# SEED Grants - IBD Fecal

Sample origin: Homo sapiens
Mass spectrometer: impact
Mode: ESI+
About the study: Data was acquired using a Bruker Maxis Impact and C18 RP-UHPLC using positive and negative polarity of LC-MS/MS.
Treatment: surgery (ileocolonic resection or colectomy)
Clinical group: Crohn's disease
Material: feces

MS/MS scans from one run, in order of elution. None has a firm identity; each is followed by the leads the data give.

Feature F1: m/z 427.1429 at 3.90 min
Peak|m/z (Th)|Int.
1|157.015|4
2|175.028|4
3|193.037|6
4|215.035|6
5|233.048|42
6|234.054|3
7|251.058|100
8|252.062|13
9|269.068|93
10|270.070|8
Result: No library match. Tentative formulas, best first: C21H23N4O4S+, score 0.29.

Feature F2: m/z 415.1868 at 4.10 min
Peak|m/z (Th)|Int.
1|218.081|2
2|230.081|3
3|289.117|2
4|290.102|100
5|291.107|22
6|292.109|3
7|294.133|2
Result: Ion formula probably C22H27N2O6+. Confidence 0.50.
Annotated peaks: 290.102: C15H16NO5+

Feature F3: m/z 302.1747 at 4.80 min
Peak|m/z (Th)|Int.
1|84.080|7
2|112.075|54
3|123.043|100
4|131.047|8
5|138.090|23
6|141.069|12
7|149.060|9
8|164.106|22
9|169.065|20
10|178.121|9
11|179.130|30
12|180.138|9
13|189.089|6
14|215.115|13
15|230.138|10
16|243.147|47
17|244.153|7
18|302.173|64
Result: Ion C18H24NO3+, likely [M+H]+ of C18H23NO3; structure open. Confidence 0.88.
Possible structures for C18H23NO3 [M+H]+ (probability): O=C(C=CC=CCCc1ccc(O)c(O)c1)N1CCCCC1 (in silico) 17%; something else 83%
Annotated peaks: 84.080: C5H10N+; 112.075: C6H10NO+; 123.043: C7H7O2+; 138.090: C8H12NO+; 141.069: C11H9+; 149.060: C9H9O2+; 164.106: C10H14NO+; 178.121: C11H16NO+; 179.130: C11H17NO+•; 189.089: C12H13O2+; 302.173: C18H24NO3+ (precursor)

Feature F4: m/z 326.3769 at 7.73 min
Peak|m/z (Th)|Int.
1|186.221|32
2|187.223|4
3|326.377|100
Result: Didecyl-dimethylammonium, CCCCCCCCCC[N+](C)(C)CCCCCCCCCC or a close isomer (C22H48N, [M]+). Confidence 0.96.
Possible structures for C22H48N [M]+ (probability): Didecyl-dimethylammonium, CCCCCCCCCC[N+](C)(C)CCCCCCCCCC 96%; something else 4%
Annotated peaks: 186.221: C12H28N+; 326.377: C22H48N+ (precursor)

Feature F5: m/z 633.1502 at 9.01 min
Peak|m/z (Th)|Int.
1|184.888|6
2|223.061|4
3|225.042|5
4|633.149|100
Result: Likely siloxane background ion. A better scan would help confirm this. Confidence 0.93.
